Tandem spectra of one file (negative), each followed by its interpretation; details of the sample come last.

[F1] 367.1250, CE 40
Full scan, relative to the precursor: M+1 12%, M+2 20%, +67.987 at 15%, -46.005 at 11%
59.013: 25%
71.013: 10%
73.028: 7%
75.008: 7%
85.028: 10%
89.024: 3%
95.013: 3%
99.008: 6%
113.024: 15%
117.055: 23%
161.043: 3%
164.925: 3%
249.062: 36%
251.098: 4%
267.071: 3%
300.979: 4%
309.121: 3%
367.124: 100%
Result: No formula scored well. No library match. Elutes at 302 s.

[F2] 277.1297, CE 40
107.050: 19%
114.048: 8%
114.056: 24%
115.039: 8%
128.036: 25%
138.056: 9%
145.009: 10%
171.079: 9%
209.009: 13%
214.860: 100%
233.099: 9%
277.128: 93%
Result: Ion formula probably C12H21O7-. This ion alone may not settle the call. Much of the strong signal is not assigned to this ion. The spectrum may be mixed. Elutes at 298 s.

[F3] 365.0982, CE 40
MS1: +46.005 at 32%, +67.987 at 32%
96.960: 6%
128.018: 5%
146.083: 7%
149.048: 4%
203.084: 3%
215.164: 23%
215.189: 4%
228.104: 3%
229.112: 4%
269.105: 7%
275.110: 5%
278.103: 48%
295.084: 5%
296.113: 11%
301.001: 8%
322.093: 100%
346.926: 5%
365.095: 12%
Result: The ion is C15H14N6NaO4-. This ion alone may not settle the call. Elutes at 302 s.

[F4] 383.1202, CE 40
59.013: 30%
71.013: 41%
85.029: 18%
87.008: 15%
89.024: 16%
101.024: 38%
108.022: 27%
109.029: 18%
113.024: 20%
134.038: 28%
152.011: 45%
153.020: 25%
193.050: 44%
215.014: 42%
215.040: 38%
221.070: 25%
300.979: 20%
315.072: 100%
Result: Ion formula probably C14H23O12-. This ion alone may not settle the call. The spectrum may be mixed. Elutes at 300 s.

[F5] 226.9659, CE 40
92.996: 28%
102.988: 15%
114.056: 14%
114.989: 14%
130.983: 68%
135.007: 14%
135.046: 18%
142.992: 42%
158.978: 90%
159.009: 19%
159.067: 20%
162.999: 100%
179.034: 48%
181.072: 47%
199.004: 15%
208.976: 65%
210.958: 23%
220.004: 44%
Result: No formula scored well. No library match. The spectrum may be mixed. Elutes at 298 s.

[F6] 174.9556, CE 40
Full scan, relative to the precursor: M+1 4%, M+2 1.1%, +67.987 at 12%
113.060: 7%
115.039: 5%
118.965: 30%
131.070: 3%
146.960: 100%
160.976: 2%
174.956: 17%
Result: Losses from the precursor: CO to 146.960. No formula scored well. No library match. Elutes at 298 s.

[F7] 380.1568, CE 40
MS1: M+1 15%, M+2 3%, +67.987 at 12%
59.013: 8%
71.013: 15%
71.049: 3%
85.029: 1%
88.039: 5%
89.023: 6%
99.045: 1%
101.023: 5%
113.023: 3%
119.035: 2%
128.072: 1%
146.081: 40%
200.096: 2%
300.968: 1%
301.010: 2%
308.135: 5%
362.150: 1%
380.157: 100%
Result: No formula scored well. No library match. Elutes at 299 s.

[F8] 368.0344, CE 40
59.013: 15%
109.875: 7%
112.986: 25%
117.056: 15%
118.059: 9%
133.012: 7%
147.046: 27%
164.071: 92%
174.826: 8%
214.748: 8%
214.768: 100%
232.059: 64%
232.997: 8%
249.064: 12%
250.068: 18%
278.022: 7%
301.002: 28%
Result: No formula scored well. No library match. The spectrum may be mixed. Elutes at 300 s.

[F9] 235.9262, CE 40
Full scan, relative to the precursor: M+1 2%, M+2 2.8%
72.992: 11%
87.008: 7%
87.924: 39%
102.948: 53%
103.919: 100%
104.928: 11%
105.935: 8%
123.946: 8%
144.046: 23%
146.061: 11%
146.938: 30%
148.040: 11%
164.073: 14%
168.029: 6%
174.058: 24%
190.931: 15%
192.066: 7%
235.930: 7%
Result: Reads as inorganic or metal-containing ion. Confidence 0.80. Elutes at 302 s.

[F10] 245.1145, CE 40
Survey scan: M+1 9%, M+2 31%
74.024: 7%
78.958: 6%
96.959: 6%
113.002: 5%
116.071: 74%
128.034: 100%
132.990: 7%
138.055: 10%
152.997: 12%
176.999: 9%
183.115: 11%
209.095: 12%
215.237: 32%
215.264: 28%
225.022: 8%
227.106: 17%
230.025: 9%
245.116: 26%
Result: Ion formula probably C10H17N2O5-. Class: Carboxylic acids and derivatives. This scan alone may not settle the call. Confidence 0.86. Elutes at 298 s.
Annotated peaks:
  m/z 74.024 C2H4NO2-
  m/z 116.071 C5H10NO2-
  m/z 128.034 C5H6NO3-
  m/z 138.055 C7H8NO2-

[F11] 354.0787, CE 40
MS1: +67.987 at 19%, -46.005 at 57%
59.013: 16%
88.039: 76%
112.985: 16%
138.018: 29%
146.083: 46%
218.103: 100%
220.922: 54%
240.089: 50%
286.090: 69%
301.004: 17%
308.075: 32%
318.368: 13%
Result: No formula scored well. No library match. Elutes at 299 s.

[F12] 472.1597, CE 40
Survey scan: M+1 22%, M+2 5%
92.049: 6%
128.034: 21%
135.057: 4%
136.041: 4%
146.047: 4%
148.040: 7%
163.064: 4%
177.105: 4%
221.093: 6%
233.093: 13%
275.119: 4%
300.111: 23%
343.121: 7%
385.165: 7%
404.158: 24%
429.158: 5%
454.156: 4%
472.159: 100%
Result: No formula scored well. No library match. Elutes at 300 s.

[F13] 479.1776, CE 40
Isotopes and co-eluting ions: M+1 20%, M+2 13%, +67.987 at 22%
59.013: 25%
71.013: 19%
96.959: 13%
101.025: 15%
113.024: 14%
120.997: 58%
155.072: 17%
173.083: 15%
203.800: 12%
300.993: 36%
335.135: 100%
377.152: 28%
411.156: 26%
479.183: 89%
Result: Losses from the precursor: C12H20O10 to 155.072. No formula scored well. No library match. Elutes at 301 s.

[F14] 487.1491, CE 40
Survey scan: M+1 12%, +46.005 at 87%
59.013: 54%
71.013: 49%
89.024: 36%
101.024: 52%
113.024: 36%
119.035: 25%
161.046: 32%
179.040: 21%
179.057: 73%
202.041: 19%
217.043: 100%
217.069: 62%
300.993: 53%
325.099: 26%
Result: Ion formula probably C18H29O15-. The selected precursor is its M+2 isotope peak. Elutes at 298 s.

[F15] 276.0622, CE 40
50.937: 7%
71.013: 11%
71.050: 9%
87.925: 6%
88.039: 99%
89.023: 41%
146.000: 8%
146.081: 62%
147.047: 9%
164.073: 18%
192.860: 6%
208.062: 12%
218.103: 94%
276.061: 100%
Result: No formula scored well. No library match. Elutes at 301 s.

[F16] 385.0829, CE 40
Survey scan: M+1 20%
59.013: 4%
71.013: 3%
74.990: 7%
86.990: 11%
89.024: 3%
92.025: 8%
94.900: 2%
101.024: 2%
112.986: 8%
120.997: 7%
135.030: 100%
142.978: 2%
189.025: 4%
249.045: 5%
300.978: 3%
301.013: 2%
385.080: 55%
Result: Tentative formulas, best first: C14H17N4O7S- 0.25. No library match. Elutes at 301 s.

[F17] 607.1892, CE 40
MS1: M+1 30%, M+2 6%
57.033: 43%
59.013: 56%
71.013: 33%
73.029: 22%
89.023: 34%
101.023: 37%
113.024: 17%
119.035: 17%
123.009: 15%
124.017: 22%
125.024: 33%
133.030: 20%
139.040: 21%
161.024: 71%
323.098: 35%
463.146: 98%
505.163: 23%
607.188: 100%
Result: No formula scored well. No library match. Elutes at 301 s.

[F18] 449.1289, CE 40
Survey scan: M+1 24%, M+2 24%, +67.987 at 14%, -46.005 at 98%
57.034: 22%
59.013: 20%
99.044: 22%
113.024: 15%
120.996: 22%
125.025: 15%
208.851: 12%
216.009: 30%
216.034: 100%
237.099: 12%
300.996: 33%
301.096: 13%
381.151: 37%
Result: Ion formula probably C18H25O13-. This ion alone may not settle the call. Elutes at 300 s.

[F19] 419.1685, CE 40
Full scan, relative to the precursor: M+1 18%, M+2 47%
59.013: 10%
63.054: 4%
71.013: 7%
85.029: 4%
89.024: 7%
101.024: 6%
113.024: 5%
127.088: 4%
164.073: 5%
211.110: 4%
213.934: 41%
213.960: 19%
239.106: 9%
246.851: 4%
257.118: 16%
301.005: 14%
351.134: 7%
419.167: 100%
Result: No formula scored well. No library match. Elutes at 301 s.

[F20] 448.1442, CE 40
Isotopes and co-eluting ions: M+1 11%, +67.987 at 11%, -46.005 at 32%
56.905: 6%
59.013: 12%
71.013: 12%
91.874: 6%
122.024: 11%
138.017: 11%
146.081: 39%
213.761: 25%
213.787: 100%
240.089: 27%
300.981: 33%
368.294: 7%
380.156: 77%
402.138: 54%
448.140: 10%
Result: The ion is C16H27NNaO12-. This ion alone may not settle the call. Elutes at 299 s.

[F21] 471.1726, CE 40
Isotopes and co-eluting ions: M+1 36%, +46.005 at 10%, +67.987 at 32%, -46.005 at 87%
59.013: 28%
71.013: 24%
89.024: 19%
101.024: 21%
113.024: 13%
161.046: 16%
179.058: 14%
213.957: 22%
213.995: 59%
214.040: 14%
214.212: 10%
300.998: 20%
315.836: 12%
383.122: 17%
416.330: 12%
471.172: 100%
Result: Tentative formulas, best first: C22H32ClN2O5S- 0.11. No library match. Elutes at 301 s.

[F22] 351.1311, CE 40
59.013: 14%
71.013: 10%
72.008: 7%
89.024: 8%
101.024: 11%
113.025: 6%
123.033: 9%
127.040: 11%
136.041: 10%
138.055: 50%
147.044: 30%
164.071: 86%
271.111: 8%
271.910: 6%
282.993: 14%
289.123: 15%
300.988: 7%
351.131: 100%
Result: No formula scored well. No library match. The spectrum may be mixed. Elutes at 301 s.

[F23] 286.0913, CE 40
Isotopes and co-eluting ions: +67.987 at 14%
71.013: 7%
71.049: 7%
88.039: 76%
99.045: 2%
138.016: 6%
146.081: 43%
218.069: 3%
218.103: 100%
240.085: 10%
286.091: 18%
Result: The ion is C10H17NNaO7-. Class: Organooxygen compounds. This ion alone may not settle the call. Confidence 0.98. Elutes at 299 s.
Annotated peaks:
  m/z 71.013 C3H3O2-
  m/z 71.049 C4H7O-
  m/z 88.039 C3H6NO2-
  m/z 138.016 C4H5NNaO3-
  m/z 146.081 C6H12NO3-
  m/z 286.091 C10H17NNaO7- (precursor)

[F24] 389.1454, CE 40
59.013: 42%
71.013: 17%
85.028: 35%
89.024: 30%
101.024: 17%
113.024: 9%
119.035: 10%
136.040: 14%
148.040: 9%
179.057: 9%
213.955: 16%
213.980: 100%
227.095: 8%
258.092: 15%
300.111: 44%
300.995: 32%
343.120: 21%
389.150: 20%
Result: The ion is C17H25O10-. Much of the strong signal is not assigned to this ion. The spectrum may be mixed. Elutes at 300 s.

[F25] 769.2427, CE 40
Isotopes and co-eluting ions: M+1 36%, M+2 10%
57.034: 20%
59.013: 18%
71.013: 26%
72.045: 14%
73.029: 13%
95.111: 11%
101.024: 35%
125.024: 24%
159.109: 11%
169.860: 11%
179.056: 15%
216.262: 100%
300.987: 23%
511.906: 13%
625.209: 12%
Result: No formula scored well. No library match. Elutes at 298 s.

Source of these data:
Sample origin: Triticum aestivum
Acquired on: Thermo Q Exactive HF-X Orbitrap
Study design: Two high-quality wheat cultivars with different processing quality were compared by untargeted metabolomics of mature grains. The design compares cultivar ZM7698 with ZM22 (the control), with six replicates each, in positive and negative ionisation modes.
This injection: extract: 80% methanol; strain: Zhengmai 7698; method: negative polarity, C18; material: grain; sample source: wheat grains
Title: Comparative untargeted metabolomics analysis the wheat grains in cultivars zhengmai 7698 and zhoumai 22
